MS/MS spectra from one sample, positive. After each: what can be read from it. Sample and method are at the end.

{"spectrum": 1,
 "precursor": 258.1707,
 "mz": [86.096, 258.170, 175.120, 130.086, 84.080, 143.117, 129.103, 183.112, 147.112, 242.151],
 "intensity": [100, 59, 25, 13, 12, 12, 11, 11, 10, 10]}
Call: Tentative composition C13H24NO4+. The call may need more than this one scan. Estimated probability 0.68. tR 1.8 min.
Assigned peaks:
258.170 = precursor
130.086 = C6H12NO2+
86.096 = C5H12N+
84.080 = C5H10N+
Candidates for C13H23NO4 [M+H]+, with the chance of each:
4-oxo-4-(2,2,6,6-tetramethylpiperidin-4-yl)oxybutanoic acid, CC1(C)CC(OC(=O)CCC(=O)O)CC(C)(C)N1 26%
not listed 74%

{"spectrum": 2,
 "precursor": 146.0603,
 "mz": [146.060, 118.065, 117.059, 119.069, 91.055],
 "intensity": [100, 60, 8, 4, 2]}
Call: The ion is C9H8NO+. A better scan would help confirm this. Estimated probability 0.95. tR 1.9 min.
Assigned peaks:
146.060 = precursor
118.065 = C8H8N+ (loss of CO)

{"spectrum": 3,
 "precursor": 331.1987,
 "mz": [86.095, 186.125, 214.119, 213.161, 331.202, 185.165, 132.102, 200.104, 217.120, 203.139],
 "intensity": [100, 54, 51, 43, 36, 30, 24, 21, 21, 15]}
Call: Likely formula C14H26N4O5 ([M+H]+, ion C14H27N4O5+). Estimated probability 0.96. tR 1.9 min.
Assigned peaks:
217.120 = C12H15N3O+•
214.119 = C9H16N3O3+
213.161 = C11H21N2O2+
203.139 = C9H19N2O3+
200.104 = C8H14N3O3+
185.165 = C10H21N2O+
132.102 = C6H14NO2+

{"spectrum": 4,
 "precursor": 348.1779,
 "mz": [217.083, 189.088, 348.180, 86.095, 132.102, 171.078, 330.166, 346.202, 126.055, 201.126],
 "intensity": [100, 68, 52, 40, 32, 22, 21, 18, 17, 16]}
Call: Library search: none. No formula scored well. Losses from the precursor: H2O to 330.166. tR 1.9 min.

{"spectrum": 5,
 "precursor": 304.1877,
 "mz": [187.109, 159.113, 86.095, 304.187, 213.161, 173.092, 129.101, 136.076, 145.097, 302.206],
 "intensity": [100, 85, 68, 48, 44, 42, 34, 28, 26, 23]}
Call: Likely formula C13H25N3O5 ([M+H]+, ion C13H26N3O5+). Estimated probability 0.80. tR 1.9 min.
Assigned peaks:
304.187 = precursor
213.161 = C11H21N2O2+ (loss of C2H5NO3)
187.109 = C8H15N2O3+
173.092 = C7H13N2O3+
159.113 = C7H15N2O2+
145.097 = C6H13N2O2+
136.076 = C8H10NO+
86.095 = C5H12N+

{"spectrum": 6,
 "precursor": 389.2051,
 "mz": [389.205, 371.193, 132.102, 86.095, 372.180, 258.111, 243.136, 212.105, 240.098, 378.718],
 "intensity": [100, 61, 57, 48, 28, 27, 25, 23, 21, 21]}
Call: Likely formula C16H28N4O7 ([M+H]+, ion C16H29N4O7+). Estimated probability 0.71. tR 1.9 min.
Assigned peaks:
389.205 = precursor
371.193 = C16H27N4O6+ (loss of H2O)
243.136 = C14H17N3O+•
240.098 = C10H14N3O4+
132.102 = C6H14NO2+
86.095 = C5H12N+

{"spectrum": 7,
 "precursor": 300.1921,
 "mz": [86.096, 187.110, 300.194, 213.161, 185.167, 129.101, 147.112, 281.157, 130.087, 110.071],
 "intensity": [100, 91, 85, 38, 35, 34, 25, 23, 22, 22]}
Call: Likely formula C14H25N3O4 ([M+H]+, ion C14H26N3O4+). A better scan would help confirm this. Estimated probability 0.73. tR 1.9 min.
Assigned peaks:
300.194 = precursor
213.161 = C11H21N2O2+ (loss of C3H5NO2)
187.110 = C11H13N3+•
147.112 = C6H15N2O2+
130.087 = C6H12NO2+
129.101 = C6H13N2O+
110.071 = C5H8N3+
86.096 = C5H12N+
Candidates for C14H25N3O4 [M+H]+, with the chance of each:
Ala-Pro-Ile, CCC(C)C(NC(=O)C1CCCN1C(=O)C(C)N)C(=O)O 28%
Ala-Pro-Leu, CC(C)CC(NC(=O)C1CCCN1C(=O)C(C)N)C(=O)O 11%
not listed 61%

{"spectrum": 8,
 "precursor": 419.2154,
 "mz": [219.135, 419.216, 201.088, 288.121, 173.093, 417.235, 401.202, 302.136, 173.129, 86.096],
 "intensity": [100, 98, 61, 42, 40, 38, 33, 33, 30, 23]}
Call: Likely formula C17H30N4O8 ([M+H]+, ion C17H31N4O8+). Estimated probability 0.80. tR 2.0 min.
Assigned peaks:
419.216 = precursor
401.202 = C17H29N4O7+ (loss of H2O)
302.136 = C12H20N3O6+
219.135 = C9H19N2O4+
201.088 = C8H13N2O4+
173.129 = C8H17N2O2+
173.093 = C7H13N2O3+
86.096 = C5H12N+

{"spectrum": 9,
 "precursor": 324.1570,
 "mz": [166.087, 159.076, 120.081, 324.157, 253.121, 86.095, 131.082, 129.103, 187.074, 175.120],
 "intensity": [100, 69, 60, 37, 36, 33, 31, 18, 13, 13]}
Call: [M+H]+ of C15H21N3O5; probably Ala-Ser-Phe, CC(N)C(=O)NC(CO)C(=O)NC(Cc1ccccc1)C(=O)O or a near isomer. Estimated probability 0.73. tR 2.0 min.
Assigned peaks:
324.157 = precursor
253.121 = C15H15N3O+•
187.074 = C10H9N3O+•
166.087 = C9H12NO2+
159.076 = C6H11N2O3+
131.082 = C5H11N2O2+
129.103 = C6H13N2O+
120.081 = C8H10N+
86.095 = C5H12N+
Candidates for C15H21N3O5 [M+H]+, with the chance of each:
Ala-Ser-Phe, CC(N)C(=O)NC(CO)C(=O)NC(Cc1ccccc1)C(=O)O 73%
not listed 27%

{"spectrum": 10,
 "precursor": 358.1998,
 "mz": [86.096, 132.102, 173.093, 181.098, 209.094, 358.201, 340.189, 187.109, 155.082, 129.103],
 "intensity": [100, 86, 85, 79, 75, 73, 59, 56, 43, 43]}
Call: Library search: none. Tentative formulas, best first: C16H28N3O6+, score 0.32. Losses from the precursor: H2O to 340.189. By mass alone: 129.103 C6H13N2O+, 86.096 C5H12N+. tR 2.0 min.

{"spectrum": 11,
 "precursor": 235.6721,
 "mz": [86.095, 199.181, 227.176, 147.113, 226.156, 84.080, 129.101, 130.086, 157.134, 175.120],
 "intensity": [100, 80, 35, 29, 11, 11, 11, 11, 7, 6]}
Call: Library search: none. No formula scored well. tR 2.0 min.

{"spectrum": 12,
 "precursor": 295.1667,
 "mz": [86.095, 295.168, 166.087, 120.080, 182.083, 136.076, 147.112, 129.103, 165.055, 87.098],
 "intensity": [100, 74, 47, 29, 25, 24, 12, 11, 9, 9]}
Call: The ion is C15H23N2O4+. tR 2.0 min.

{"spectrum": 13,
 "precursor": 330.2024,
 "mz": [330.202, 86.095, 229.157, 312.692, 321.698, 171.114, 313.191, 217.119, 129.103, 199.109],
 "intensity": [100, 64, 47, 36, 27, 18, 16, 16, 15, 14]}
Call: Tentative composition C15H28N3O5+. tR 2.0 min.

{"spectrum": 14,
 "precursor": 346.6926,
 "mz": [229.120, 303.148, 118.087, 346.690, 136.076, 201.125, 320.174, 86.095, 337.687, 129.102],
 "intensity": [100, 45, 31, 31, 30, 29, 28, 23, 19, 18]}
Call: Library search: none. No formula scored well. By mass alone: 136.076 C8H10NO+, 118.087 C5H12NO2+, 86.095 C5H12N+. tR 2.1 min.

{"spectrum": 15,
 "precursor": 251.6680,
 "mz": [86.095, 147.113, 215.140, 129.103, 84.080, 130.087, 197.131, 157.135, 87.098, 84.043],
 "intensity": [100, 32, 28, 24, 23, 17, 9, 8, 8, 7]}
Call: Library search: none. No formula scored well. tR 2.1 min.

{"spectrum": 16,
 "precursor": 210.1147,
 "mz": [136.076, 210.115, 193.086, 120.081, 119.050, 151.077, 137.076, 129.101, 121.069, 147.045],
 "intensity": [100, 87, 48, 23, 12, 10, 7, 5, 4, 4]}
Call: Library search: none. Tentative formulas, best first: C11H16NO3+, score 0.37. Losses from the precursor: NH3 to 193.086, C3H9NO2 to 119.050. By mass alone: 120.081 C8H10N+. tR 2.1 min.

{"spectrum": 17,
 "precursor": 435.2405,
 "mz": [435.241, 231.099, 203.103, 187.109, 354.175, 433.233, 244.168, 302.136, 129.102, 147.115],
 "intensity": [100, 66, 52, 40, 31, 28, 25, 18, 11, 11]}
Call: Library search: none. No formula scored well. tR 2.1 min.

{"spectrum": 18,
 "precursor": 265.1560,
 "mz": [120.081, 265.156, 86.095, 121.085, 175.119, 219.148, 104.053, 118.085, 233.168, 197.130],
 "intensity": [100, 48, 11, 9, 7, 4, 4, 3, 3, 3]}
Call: [M+H]+ of C14H20N2O3; probably Phenylalanylvaline, CC(C)C(NC(=O)C(N)Cc1ccccc1)C(=O)O or a near isomer. Class: Carboxylic acids and derivatives. Estimated probability 0.90. tR 2.1 min.
Assigned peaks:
265.156 = precursor
219.148 = C13H19N2O+ (loss of CH2O2)
120.081 = C8H10N+
Candidates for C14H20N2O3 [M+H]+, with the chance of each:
Phenylalanylvaline, CC(C)C(NC(=O)C(N)Cc1ccccc1)C(=O)O 90%
not listed 10%

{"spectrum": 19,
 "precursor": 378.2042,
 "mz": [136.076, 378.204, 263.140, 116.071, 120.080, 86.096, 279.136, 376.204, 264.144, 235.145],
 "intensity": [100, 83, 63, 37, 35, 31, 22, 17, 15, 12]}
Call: [M+H]+ of C19H27N3O5; a weak lead is Tyr-Val-Pro, CC(C)C(NC(=O)C(N)Cc1ccc(O)cc1)C(=O)N1CCCC1C(=O)O or something close to it. Class: Carboxylic acids and derivatives. Estimated probability 0.51. tR 2.1 min.
Assigned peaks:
378.204 = precursor
263.140 = C14H19N2O3+
235.145 = C13H19N2O2+
136.076 = C8H10NO+
120.080 = C8H10N+
116.071 = C5H10NO2+
86.096 = C5H12N+
Candidates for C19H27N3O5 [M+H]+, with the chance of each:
Tyr-Val-Pro, CC(C)C(NC(=O)C(N)Cc1ccc(O)cc1)C(=O)N1CCCC1C(=O)O 11%
Val-Tyr-Pro, CC(C)C(N)C(=O)NC(Cc1ccc(O)cc1)C(=O)N1CCCC1C(=O)O 8%
not listed 81%

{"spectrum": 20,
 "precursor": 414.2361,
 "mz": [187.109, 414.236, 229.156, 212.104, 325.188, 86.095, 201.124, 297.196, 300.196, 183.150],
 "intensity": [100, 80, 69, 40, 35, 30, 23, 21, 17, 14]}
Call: Likely formula C18H31N5O6 ([M+H]+, ion C18H32N5O6+). Class: Polypeptides. A better scan would help confirm this. Estimated probability 0.93. tR 2.1 min.
Assigned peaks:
414.236 = precursor
325.188 = C15H25N4O4+ (loss of C3H7NO2)
300.196 = C17H24N4O+•
297.196 = C17H23N5+•
229.156 = C11H21N2O3+
212.104 = C9H14N3O3+
201.124 = C9H17N2O3+
187.109 = C8H15N2O3+
183.150 = C10H19N2O+

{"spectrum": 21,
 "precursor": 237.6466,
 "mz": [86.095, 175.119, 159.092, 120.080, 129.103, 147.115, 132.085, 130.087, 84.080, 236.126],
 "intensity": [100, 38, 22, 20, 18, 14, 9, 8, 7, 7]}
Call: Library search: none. No formula scored well. tR 2.1 min.

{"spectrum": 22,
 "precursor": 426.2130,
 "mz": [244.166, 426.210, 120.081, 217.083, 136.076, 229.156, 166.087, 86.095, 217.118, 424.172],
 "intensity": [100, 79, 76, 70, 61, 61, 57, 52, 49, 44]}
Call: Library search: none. No formula scored well. By mass alone: 136.076 C8H10NO+, 120.081 C8H10N+. tR 2.2 min.

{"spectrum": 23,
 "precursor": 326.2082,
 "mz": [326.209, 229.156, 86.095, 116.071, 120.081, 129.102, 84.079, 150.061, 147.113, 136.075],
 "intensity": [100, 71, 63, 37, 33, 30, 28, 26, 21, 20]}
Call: Tentative composition C16H28N3O4+. Estimated probability 0.59. tR 2.2 min.
Assigned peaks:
326.209 = precursor
229.156 = C11H21N2O3+ (loss of C5H7NO)
147.113 = C6H15N2O2+
136.075 = C8H10NO+
129.102 = C6H13N2O+
120.081 = C8H10N+
116.071 = C5H10NO2+
86.095 = C5H12N+

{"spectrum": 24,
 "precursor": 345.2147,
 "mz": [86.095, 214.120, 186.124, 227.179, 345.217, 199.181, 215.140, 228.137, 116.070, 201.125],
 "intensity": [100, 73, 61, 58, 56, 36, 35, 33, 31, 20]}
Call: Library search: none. No formula scored well. By mass alone: 116.070 C5H10NO2+. tR 2.2 min.

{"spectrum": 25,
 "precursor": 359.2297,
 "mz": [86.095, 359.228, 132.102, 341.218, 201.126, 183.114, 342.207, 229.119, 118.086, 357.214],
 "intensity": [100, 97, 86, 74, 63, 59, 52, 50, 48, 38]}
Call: [M+H]+ of C16H30N4O5; a weak lead is Gln-Val-Leu, CC(C)CC(NC(=O)C(NC(=O)C(N)CCC(N)=O)C(C)C)C(=O)O or something close to it. Estimated probability 0.50. tR 2.3 min.
Assigned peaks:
359.228 = precursor
341.218 = C16H29N4O4+ (loss of H2O)
229.119 = C10H17N2O4+
183.114 = C9H15N2O2+
132.102 = C6H14NO2+
118.086 = C5H12NO2+
86.095 = C5H12N+

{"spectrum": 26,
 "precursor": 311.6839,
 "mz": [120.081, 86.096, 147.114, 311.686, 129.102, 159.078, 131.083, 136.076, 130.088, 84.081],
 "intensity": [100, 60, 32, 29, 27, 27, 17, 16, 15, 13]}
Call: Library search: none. No formula scored well. By mass alone: 86.096 C5H12N+, 84.081 C5H10N+. tR 2.3 min.

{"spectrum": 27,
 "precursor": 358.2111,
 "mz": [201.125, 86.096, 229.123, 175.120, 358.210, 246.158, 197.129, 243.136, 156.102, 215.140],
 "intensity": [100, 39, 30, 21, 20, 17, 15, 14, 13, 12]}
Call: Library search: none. No formula scored well. By mass alone: 86.096 C5H12N+. tR 2.3 min.

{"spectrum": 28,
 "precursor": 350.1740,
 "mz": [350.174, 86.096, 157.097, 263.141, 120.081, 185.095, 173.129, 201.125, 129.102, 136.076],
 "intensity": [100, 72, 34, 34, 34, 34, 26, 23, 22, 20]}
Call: Tentative composition C14H28N3O5S+. A better scan would help confirm this. Estimated probability 0.70. tR 2.3 min.
Assigned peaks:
201.125 = C9H17N2O3+
173.129 = C8H17N2O2+
157.097 = C7H13N2O2+
136.076 = C8H10NO+
129.102 = C6H13N2O+
120.081 = C8H10N+
86.096 = C5H12N+

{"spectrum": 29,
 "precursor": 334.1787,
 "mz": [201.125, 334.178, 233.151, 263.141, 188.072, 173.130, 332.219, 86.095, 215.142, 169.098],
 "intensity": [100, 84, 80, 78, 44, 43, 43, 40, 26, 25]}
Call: Tentative composition C17H24N3O4+. A better scan would help confirm this. Estimated probability 0.68. tR 2.4 min.
Assigned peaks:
334.178 = precursor
201.125 = C9H17N2O3+
188.072 = C11H10NO2+
169.098 = C8H13N2O2+
86.095 = C5H12N+
Candidates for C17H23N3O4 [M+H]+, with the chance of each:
Ala-Pro-Phe, CC(N)C(=O)N1CCCC1C(=O)NC(Cc1ccccc1)C(=O)O 8%
Pro-Ala-Phe, CC(NC(=O)C1CCCN1)C(=O)NC(Cc1ccccc1)C(=O)O 4%
Ala-Phe-Pro, CC(N)C(=O)NC(Cc1ccccc1)C(=O)N1CCCC1C(=O)O 4%
not listed 84%

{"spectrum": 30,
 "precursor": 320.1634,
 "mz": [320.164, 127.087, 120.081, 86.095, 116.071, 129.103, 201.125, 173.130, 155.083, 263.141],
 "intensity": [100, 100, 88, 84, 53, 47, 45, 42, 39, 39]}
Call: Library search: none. No formula scored well. By mass alone: 120.081 C8H10N+, 116.071 C5H10NO2+. tR 2.4 min.

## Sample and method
Source: Mus musculus
Mass spectrometer: maXis
Preparation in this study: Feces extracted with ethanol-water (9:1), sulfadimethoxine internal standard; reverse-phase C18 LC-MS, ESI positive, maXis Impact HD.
Treatment: high-fat diet
Health: obese no IgA
Antibiotics: none
Material: feces
Time: 11 months
Strain: C57Bl/6
Extract: ethanol-water (9:1)
Genotype: Iga knockout
Method: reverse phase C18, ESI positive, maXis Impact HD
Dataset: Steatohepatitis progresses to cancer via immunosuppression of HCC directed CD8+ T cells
